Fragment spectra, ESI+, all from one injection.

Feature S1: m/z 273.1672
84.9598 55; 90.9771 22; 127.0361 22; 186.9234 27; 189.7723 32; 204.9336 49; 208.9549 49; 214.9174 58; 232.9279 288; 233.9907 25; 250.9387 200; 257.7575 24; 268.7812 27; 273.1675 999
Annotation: Reads as inorganic or metal-containing ion. (p = 0.80). Elutes at 132 s.

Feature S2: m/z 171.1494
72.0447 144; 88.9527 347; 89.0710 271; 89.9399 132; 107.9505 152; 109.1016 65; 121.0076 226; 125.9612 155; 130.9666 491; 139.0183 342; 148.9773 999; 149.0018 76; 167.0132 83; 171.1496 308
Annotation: Best ion formula, uncertain: C9H19N2O+. The call may need more than this one scan. Much of the strong signal is not assigned to this ion. Elutes at 133 s.

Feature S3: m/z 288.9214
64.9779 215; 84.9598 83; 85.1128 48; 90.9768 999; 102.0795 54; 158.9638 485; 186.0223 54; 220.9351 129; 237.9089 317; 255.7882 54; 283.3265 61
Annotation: Reads as inorganic or metal-containing ion. This scan alone may not settle the call. (p = 0.78). Elutes at 134 s.

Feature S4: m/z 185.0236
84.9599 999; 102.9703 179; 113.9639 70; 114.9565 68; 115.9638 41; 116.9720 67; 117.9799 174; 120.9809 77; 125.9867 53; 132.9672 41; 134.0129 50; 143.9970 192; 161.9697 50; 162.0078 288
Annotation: Likely calcium adduct ion: CaC5H9N2O3+. (p = 0.93). Elutes at 137 s.

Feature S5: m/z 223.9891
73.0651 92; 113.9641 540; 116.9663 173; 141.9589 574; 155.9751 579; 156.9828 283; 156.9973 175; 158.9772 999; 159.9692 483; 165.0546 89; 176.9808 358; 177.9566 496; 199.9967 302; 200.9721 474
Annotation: Reads as inorganic or metal-containing ion. (p = 0.80). Elutes at 139 s.

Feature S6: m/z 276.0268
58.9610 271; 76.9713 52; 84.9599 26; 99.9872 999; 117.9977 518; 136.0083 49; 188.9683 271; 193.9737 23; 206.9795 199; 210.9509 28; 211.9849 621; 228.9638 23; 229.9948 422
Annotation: Reads as inorganic or metal-containing ion. (p = 0.80). Elutes at 140 s.

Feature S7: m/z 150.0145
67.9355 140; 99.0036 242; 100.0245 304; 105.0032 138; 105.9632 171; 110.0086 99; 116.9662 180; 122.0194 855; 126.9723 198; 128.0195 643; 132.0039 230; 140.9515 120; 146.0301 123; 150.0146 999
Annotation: Losses from the precursor: H2O to 132.0039, CO to 122.0194. No formula scored well. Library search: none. Elutes at 141 s.

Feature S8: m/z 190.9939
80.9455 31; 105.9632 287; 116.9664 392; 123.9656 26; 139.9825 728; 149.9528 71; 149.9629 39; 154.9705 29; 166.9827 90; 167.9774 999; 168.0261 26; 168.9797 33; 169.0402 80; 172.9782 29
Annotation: Reads as inorganic or metal-containing ion. (p = 0.80). Elutes at 141 s.

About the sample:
Acquired on: Q-Exactive plus
Study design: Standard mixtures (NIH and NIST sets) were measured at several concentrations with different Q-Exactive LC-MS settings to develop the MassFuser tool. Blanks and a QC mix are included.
Sample: method: MS1 resolution 35K, TOP4; run type: blank
Project: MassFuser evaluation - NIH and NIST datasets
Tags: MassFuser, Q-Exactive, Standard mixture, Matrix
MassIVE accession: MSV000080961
